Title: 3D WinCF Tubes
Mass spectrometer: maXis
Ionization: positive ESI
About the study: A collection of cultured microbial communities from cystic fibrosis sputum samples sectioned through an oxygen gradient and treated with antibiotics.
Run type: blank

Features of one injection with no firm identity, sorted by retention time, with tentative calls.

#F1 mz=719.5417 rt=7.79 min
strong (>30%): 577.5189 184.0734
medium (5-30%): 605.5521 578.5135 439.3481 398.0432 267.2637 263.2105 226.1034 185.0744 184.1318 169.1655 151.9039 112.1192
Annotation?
Best ion formula, uncertain: C39H77NO8P+. What was isolated is the M+1 isotope of that ion.

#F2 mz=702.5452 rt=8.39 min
strong (>30%): 184.0712
medium (5-30%): 605.5424 603.5380 563.5378 [C37H71O3+] 364.2625 339.2940 266.2877 185.0716 184.1013 155.0115 153.1313 151.1477 [C11H19+] 109.0962 98.9813
What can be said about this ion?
Best ion formula, uncertain: C39H77NO7P+. Confidence 0.57.

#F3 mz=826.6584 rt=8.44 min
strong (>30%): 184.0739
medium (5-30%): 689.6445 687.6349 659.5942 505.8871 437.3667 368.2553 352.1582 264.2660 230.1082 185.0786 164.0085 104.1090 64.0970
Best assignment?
A weak lead: SM 42:4;O3, C47H89N2O7P, [M+H]+. What was isolated is the M+1 isotope of that ion. Confidence 0.54.

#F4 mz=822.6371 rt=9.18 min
strong (>30%): 184.0737
medium (5-30%): 774.2830 768.5907 [C44H83NO7P+] 765.6026 763.6197 762.5901 760.5901 642.6056 640.6165 633.5842 [C41H77O4+] 282.9063 186.0873 [C5H17NO4P+] 185.0759 146.9857
What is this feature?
C48H89NO7P+; most likely C48H88NO7P as [M+H]+. No structure assigned. Confidence 0.74.

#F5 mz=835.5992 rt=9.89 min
strong (>30%): 184.0729
medium (5-30%): 833.6028 777.5856 [C45H82N2O6P+] 776.5851 775.5193 [C45H76O8P+] 723.4880 [C41H72O8P+] 676.6326 653.5460 652.6006 [C44H78NO2+] 649.5078 207.9942 187.1301 185.0740 106.9127
What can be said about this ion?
Best ion formula, uncertain: C47H84N2O8P+.

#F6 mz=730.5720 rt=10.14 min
strong (>30%): 184.0728
medium (5-30%): 727.6269 591.5293 589.5066 451.2189 400.7290 353.3235 340.2956 339.2892 [C21H39O3+] 309.3172 307.2963 [C21H39O+] 161.1245 111.1160 [C8H15+] 81.0684 [C6H9+]
Which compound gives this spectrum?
Best ion formula, uncertain: C41H81NO7P+. Confidence 0.74.
